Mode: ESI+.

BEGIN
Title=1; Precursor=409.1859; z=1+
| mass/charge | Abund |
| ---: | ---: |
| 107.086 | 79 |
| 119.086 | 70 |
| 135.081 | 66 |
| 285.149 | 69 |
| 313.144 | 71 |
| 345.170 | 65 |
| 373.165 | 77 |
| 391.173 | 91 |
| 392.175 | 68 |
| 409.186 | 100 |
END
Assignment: C21H29O8+; most likely C21H28O8 as [M+H]+. No structure assigned. (p = 0.94). Observed at 6.8 min.
Peak formulas, by exact mass: 107.086: C8H11+; 119.086: C9H11+; 135.081: C9H11O+; 285.149: C18H21O3+; 313.144: C19H21O4+ (C2H8O4 lost); 345.170: C20H25O5+ (CH2O2 + H2O lost); 373.165: C21H25O6+ (2 H2O lost); 409.186: C21H29O8+ (precursor)

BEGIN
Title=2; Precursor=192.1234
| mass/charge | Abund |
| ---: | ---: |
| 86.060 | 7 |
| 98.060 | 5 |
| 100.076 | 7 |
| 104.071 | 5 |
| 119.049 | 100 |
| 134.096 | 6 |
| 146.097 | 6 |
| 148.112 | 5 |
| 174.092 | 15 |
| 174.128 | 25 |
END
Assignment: Composition C8H18NO4+; not identified further. This scan alone may not settle the call. Observed at 0.6 min.

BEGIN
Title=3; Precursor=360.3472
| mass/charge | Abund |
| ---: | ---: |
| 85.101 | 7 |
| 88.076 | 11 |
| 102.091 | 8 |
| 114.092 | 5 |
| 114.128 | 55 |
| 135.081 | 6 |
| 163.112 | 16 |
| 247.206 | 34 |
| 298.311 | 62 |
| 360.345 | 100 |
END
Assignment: Low-mass fragments fit 135.081 C9H11O+, 114.128 C7H16N+, 114.092 C6H12NO+, 102.091 C5H12NO+, 88.076 C4H10NO+, 85.101 C6H13+. Formula: undetermined. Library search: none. Observed at 9.8 min.

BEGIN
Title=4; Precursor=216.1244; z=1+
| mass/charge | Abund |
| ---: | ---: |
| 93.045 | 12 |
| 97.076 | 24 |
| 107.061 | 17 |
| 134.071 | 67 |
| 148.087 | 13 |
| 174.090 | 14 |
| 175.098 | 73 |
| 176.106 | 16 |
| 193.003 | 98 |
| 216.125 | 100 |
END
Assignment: Composition C11H14N5+; not identified further. (p = 1.00). Observed at 12.8 min.
Peak formulas, by exact mass: 93.045: C5H5N2+; 97.076: C5H9N2+; 107.061: C6H7N2+; 134.071: C7H8N3+ (C4H6N2 lost); 148.087: C8H10N3+ (C3H4N2 lost); 174.090: C9H10N4+•; 175.098: C9H11N4+ (C2H3N lost); 176.106: C9H12N4+•; 216.125: C11H14N5+ (precursor)

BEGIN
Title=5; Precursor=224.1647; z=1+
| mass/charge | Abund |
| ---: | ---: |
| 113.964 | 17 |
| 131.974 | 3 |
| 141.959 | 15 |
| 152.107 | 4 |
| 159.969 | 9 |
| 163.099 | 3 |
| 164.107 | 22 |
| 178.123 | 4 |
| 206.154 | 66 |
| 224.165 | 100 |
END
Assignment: C13H22NO2+; most likely C13H21NO2 as [M+H]+. No structure assigned. (p = 0.86). Observed at 8.2 min.
Peak formulas, by exact mass: 152.107: C9H14NO+ (C4H8O lost); 164.107: C10H14NO+ (C3H8O lost); 178.123: C11H16NO+ (C2H6O lost); 206.154: C13H20NO+ (H2O lost); 224.165: C13H22NO2+ (precursor)

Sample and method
Source given for the study: environmental samples
Acquired on: Q Exactive
Study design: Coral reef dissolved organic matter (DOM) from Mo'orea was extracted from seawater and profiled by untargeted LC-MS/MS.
Setting: coral reef, Mo'orea
Material: seawater DOM (PPL extract)
Method: Q Exactive LC-MS/MS, PPL extract
Data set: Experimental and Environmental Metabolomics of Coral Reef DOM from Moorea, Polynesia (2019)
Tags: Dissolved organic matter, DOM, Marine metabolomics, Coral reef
